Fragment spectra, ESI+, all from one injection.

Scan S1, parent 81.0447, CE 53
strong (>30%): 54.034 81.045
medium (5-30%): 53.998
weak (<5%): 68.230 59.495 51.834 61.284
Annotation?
Ion C4H5N2+, likely [M+H]+ of C4H4N2; structure open. (p = 0.88). Retention 29.0 min.
Peaks: m/z 54.034 C3H4N+ loss of HCN | m/z 81.045 C4H5N2+ precursor
Possible structures for C4H4N2 [M+H]+ (probability): Pyrimidine, c1cncnc1 (0.29) | Pyridazine, c1ccnnc1 (0.07) | Pyrazine, c1cnccn1 (0.07) | not listed (0.57)

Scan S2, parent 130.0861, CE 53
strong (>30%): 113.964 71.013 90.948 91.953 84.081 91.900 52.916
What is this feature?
Ion C6H12NO2+, likely [M+H]+ of C6H11NO2; structure open. Some main peaks are unassigned, so the spectrum may be mixed. Retention 28.8 min.

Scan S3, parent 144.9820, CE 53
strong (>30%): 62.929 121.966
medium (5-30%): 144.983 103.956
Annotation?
Likely inorganic or metal-containing ion. (p = 0.80). Retention 28.8 min.

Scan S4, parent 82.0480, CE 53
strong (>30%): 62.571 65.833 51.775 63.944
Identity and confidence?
Best ion formula, uncertain: C4H5N2+. What was isolated is the M+1 isotope of that ion. Retention 28.9 min.

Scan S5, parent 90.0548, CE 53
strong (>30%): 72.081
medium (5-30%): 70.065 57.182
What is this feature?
Composition C3H8NO2+; not identified further. Some main peaks are unassigned, so the spectrum may be mixed. Retention 28.9 min.

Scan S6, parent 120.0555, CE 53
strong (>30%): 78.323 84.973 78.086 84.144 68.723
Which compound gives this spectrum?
Best ion formula, uncertain: C6H6N3+. This scan alone may not settle the call. Some main peaks are unassigned, so the spectrum may be mixed. Retention 28.9 min.

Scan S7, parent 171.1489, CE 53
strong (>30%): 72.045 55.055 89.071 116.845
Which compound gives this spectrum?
Ion C9H19N2O+, likely [M+H]+ of C9H18N2O; structure open. (p = 0.89). Retention 28.8 min.
Peaks: m/z 55.055 C4H7+ | m/z 72.045 C3H6NO+ loss of C6H13N | m/z 89.071 C3H9N2O+ loss of C6H10
Possible structures for C9H18N2O [M+H]+ (probability): 3-Cyclohexyl-1,1-dimethylurea, CN(C)C(=O)NC1CCCCC1 (0.30) | 1-Cyclohexyl-3-ethylurea, CCNC(=O)NC1CCCCC1 (0.06) | not listed (0.64)

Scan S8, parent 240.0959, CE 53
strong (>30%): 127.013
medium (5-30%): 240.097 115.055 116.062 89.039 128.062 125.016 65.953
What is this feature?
Composition C13H17ClNO+; not identified further. What was isolated is the M+2 isotope of that ion. Retention 28.8 min.

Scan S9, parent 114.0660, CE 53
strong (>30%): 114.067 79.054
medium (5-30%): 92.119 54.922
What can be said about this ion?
Best ion formula, uncertain: C4H8N3O+. This scan alone may not settle the call. The spectrum may be mixed. Retention 28.8 min.

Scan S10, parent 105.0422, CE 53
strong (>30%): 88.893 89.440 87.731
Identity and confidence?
Composition C4H6N2Na+; not identified further. Another ion of the same compound would help confirm this. Retention 28.8 min.

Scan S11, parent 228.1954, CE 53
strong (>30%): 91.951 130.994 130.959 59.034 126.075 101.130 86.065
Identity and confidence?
Best ion formula, uncertain: C13H26NO2+. Some main peaks are unassigned, so the spectrum may be mixed. Retention 28.9 min.

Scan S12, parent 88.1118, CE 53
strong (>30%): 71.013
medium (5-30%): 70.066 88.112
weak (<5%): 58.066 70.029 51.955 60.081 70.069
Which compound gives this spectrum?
Best ion formula, uncertain: C5H14N+. Some main peaks are unassigned, so the spectrum may be mixed. The spectrum may be mixed. Retention 28.9 min.

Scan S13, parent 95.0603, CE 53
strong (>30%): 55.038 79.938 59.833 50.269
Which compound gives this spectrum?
Composition C5H7N2+; not identified further. This scan alone may not settle the call. Some main peaks are unassigned, so the spectrum may be mixed. Retention 29.0 min.

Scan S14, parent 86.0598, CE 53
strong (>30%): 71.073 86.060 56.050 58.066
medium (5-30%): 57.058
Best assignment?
Ion C4H8NO+, likely [M+H]+ of C4H7NO; structure open. The spectrum may be mixed. Retention 28.9 min.

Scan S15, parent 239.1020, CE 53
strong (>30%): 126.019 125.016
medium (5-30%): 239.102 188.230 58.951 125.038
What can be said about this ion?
Composition C13H17ClNO+; not identified further. What was isolated is the M+1 isotope of that ion. Retention 28.9 min.

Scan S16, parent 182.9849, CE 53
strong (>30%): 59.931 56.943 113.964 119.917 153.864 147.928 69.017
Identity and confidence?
Likely inorganic or metal-containing ion. (p = 0.65). Retention 29.0 min.

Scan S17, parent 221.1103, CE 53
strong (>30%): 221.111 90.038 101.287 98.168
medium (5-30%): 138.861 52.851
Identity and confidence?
Composition C12H17N2S+; not identified further. This scan alone may not settle the call. Retention 29.0 min.

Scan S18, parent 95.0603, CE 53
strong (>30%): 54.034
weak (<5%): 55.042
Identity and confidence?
Composition C5H7N2+; not identified further. (p = 0.96). Retention 29.0 min.
Peaks: m/z 54.034 C3H4N+ loss of C2H3N

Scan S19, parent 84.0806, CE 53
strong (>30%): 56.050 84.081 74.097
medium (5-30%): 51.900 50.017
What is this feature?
Ion C5H10N+, likely [M+H]+ of C5H9N; structure open. (p = 0.77) The spectrum may be mixed. Retention 29.0 min.
Peaks: m/z 56.050 C3H6N+ loss of C2H4 | m/z 84.081 C5H10N+ precursor
Possible structures for C5H9N [M+H]+ (probability): Pentanenitrile, CCCCC#N (0.33) | 1,2,3,6-Tetrahydropyridine, C1=CCNCC1 (0.12) | 2-Methylbutyronitrile, CCC(C)C#N (0.07) | not listed (0.48)

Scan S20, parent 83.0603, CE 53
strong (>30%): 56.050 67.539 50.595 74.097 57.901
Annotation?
Ion C4H7N2+, likely [M+H]+ of C4H6N2; structure open. Some main peaks are unassigned, so the spectrum may be mixed. Retention 29.0 min.

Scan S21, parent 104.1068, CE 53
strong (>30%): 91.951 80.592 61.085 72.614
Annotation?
Best ion formula, uncertain: C5H14NO+. This scan alone may not settle the call. Some main peaks are unassigned, so the spectrum may be mixed. Retention 28.8 min.

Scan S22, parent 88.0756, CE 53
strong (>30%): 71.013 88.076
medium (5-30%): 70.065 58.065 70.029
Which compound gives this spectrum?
Ion C4H10NO+, likely [M+H]+ of C4H9NO; structure open. Some main peaks are unassigned, so the spectrum may be mixed. The spectrum may be mixed. Retention 29.0 min.

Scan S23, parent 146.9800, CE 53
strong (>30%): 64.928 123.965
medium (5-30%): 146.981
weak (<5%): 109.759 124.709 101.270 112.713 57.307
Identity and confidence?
Likely inorganic or metal-containing ion. (p = 0.80). Retention 28.9 min.

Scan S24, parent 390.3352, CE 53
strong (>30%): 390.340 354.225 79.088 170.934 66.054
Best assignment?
Best ion formula, uncertain: C25H44NO2+. This scan alone may not settle the call. Some main peaks are unassigned, so the spectrum may be mixed. Retention 28.9 min.

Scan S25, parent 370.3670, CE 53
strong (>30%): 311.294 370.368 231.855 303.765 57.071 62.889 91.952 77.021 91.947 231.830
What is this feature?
Best ion formula, uncertain: C23H48NO2+. Some main peaks are unassigned, so the spectrum may be mixed. Retention 28.9 min.

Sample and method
Sample origin: Rattus norvegicus
Mass spectrometer: Thermo Q Exactive Orbitrap
Preparation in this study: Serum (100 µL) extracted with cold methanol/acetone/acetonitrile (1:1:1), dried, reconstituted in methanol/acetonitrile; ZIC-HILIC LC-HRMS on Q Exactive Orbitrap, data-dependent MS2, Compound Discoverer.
Sample: health: chronic social isolation (depression model); treatment: vehicle (saline); time: 3 weeks treatment; material: serum; group: Chronic social isolation
Dataset: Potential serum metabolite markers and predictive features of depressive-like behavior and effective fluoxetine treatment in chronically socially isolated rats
